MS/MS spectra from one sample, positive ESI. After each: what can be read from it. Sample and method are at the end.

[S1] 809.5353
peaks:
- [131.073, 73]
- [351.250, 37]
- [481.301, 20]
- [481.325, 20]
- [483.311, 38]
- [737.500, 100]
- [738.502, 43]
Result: Ion formula probably C39H78NaO15+. This ion alone may not settle the call. RT 6.7 min.

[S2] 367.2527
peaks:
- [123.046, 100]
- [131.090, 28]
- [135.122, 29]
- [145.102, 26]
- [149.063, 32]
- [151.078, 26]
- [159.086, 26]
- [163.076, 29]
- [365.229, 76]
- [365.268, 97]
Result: Ion formula probably C21H35O5+. This scan alone may not settle the call. RT 5.9 min.

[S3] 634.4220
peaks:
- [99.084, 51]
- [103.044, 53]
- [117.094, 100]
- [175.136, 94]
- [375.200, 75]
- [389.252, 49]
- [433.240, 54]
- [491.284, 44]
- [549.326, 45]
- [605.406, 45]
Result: Not annotated. RT 8.1 min.

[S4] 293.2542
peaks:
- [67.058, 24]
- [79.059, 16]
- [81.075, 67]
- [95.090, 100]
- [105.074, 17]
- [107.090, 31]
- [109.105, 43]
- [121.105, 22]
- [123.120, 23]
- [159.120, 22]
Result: Not annotated. RT 5.9 min.

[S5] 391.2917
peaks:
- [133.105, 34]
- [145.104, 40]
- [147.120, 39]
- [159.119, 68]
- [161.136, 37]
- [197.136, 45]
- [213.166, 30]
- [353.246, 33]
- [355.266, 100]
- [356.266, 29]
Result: By mass alone: 159.119 C12H15+. RT 5.4 min.

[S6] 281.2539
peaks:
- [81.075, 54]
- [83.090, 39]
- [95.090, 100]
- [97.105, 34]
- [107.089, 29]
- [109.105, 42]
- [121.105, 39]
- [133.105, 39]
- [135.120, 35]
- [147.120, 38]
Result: Unknown. RT 6.8 min.

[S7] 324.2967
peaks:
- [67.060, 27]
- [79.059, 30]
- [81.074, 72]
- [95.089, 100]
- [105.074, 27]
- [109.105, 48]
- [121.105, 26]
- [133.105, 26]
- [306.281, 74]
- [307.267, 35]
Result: Not annotated. RT 7.3 min.

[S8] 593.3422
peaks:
- [124.079, 5]
- [180.104, 100, "C10H14NO2+"]
- [181.108, 12]
- [303.172, 56, "C17H23N2O3+"]
- [304.174, 11]
- [343.166, 15]
- [344.172, 8]
- [345.179, 3]
- [468.250, 8, "C26H34N3O5+ (loss of C7H11NO)"]
- [469.252, 3]
Result: Tentatively Urobilinogen, CCC1=C(C)C(Cc2[nH]c(Cc3[nH]c(CC4NC(=O)C(C)=C4CC)c(C)c3CCC(=O)O)c(CCC(=O)O)c2C)NC1=O (C33H44N4O6, [M+H]+). (p = 0.65). RT 5.5 min.
Possible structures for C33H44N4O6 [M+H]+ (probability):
Urobilinogen, CCC1=C(C)C(Cc2[nH]c(Cc3[nH]c(CC4NC(=O)C(C)=C4CC)c(C)c3CCC(=O)O)c(CCC(=O)O)c2C)NC1=O: 65%
CCC1=C(C)C(Cc2[nH]c(Cc3[nH]c(CC4NC(=O)C(CC)=C4C)c(C)c3CCC(=O)O)c(CCC(=O)O)c2C)NC1=O: 6%
none of these: 29%

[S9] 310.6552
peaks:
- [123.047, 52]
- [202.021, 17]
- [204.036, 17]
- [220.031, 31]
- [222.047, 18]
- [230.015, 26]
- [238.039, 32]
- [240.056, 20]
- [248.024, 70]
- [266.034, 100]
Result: No annotation. RT 6.3 min.

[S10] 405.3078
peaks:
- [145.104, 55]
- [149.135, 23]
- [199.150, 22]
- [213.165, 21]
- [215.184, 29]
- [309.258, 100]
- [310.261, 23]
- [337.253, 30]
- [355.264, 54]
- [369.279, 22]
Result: Unassigned. RT 6.8 min.

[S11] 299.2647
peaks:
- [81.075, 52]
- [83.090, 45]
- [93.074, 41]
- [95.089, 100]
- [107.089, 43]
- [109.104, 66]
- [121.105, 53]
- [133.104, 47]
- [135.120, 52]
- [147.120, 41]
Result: No annotation. RT 6.8 min.

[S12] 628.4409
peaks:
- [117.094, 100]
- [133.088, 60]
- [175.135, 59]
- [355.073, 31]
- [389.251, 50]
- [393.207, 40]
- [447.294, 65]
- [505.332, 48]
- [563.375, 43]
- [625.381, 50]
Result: Reads as siloxane background ion. This scan alone may not settle the call. (p = 0.93). RT 9.0 min.

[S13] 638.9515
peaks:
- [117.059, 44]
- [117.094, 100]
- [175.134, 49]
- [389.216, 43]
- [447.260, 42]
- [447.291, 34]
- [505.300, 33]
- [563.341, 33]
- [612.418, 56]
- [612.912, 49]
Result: Not annotated. RT 8.3 min.

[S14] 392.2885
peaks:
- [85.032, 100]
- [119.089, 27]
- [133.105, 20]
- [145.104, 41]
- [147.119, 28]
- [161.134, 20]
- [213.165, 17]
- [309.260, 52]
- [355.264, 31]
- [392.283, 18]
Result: By mass alone: 161.134 C12H17+, 147.119 C11H15+. RT 6.1 min.

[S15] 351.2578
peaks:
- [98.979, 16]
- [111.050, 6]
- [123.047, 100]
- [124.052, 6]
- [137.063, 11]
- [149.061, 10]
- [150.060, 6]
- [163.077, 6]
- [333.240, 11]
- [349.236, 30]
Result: Formula candidates: C18H39O4S+, score 0.12. RT 6.7 min.

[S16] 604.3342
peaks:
- [146.062, 4]
- [174.057, 3]
- [214.050, 100]
- [215.055, 12]
- [216.053, 3]
- [355.265, 4]
- [356.270, 4]
- [413.267, 33, "C24H38NaO4+ (loss of C10H9NO3)"]
- [414.268, 9]
- [431.281, 3]
Result: Ion formula probably C34H47NNaO7+. (p = 0.64). RT 6.4 min.
Possible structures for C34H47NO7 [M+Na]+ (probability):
CC(CCC(=O)O)C1CCC2C3C(O)CC4CC(OC(=O)CC5C(=O)Nc6ccccc65)CCC4(C)C3CC(O)C12C (in silico): 23%
none of these: 77%

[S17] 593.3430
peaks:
- [124.079, 5]
- [180.104, 100, "C10H14NO2+"]
- [181.107, 10]
- [303.172, 52, "C17H23N2O3+"]
- [304.175, 10]
- [343.166, 9]
- [344.173, 6]
- [468.250, 6, "C26H34N3O5+ (loss of C7H11NO)"]
- [469.252, 2]
- [470.264, 3]
Result: Tentatively Urobilinogen, CCC1=C(C)C(Cc2[nH]c(Cc3[nH]c(CC4NC(=O)C(C)=C4CC)c(C)c3CCC(=O)O)c(CCC(=O)O)c2C)NC1=O (C33H44N4O6, [M+H]+). (p = 0.65). RT 5.6 min.
Possible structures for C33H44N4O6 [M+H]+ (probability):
Urobilinogen, CCC1=C(C)C(Cc2[nH]c(Cc3[nH]c(CC4NC(=O)C(C)=C4CC)c(C)c3CCC(=O)O)c(CCC(=O)O)c2C)NC1=O: 65%
CCC1=C(C)C(Cc2[nH]c(Cc3[nH]c(CC4NC(=O)C(CC)=C4C)c(C)c3CCC(=O)O)c(CCC(=O)O)c2C)NC1=O: 6%
none of these: 29%

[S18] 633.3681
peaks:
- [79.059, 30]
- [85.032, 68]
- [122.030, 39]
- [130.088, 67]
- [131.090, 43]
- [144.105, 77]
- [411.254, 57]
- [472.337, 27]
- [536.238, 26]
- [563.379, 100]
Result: By mass alone: 130.088 C6H12NO2+. RT 6.1 min.

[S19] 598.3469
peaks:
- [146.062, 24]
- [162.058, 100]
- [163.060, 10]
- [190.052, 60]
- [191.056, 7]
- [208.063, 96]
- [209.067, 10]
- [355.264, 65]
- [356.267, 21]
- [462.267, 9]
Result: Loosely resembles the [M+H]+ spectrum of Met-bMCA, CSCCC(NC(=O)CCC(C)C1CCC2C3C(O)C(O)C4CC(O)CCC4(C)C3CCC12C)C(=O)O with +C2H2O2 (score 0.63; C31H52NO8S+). RT 6.1 min.

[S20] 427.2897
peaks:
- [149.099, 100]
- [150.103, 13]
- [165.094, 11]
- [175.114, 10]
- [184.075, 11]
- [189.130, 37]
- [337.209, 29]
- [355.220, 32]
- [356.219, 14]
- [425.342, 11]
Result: No annotation. RT 6.8 min.

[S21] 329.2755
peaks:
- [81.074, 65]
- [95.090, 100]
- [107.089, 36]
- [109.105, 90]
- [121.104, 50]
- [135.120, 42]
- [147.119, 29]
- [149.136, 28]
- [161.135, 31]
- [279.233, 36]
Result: Unassigned. RT 6.7 min.

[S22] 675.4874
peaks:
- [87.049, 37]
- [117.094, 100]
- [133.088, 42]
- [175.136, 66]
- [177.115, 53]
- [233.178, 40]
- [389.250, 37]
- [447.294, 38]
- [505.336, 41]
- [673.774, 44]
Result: No confident match or formula. RT 9.2 min.

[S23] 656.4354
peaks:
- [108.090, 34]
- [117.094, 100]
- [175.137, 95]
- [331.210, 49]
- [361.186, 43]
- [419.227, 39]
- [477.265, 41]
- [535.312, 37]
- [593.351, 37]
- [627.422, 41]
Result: Unknown. RT 8.0 min.

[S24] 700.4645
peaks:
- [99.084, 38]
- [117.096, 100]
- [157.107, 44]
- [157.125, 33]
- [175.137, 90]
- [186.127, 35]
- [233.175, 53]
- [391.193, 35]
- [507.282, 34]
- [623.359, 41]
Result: By mass alone: 157.125 C9H17O2+. RT 8.0 min.

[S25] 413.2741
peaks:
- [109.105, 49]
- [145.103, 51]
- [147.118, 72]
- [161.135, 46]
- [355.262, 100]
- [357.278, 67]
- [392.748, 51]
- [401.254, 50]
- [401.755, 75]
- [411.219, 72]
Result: By mass alone: 147.118 C11H15+, 145.103 C11H13+. RT 5.9 min.

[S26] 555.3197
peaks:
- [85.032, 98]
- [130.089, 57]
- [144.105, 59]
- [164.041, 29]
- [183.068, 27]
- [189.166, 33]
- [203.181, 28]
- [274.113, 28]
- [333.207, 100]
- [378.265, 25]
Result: No annotation. RT 5.5 min.

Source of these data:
Species: Mus musculus
Instrument: impact
Study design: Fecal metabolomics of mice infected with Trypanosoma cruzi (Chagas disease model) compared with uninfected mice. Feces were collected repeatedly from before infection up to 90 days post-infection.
Infection phase: post
Material: feces
Extract: 50% methanol
Latitude and longitude as deposited: 32.84 N, 117.26 W
Health: healthy
Treatment: uninfected control
Time: day 49 post-infection
Method: LC-MS C18 positive ESI, maXis Impact
